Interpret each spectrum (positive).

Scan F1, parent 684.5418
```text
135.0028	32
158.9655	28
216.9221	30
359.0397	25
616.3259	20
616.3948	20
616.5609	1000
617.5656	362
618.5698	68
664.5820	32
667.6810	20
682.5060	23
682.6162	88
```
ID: Reads as inorganic or metal-containing ion. Estimated probability 0.80. Observed at 629 s.

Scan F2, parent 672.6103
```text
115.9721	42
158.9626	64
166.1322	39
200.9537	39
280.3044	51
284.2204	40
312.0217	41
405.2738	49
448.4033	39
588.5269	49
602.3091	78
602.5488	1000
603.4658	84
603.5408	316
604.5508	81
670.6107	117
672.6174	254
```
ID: Tentative formulas, best first: C40H82NO6+ 0.40. Observed at 607 s.

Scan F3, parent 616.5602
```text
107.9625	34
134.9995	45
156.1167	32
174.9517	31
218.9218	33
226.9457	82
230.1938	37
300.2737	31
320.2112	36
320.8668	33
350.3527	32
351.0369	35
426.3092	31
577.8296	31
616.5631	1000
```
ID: Ion formula probably C40H74NO3+. A better scan would help confirm this. Observed at 627 s.

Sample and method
Source given for the study: animalia
Instrument: maXis
Preparation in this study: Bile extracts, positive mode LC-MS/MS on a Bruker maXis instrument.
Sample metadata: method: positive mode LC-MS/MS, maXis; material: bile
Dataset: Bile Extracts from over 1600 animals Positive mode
Keywords: Bile Acids, Animals, Bile Salts
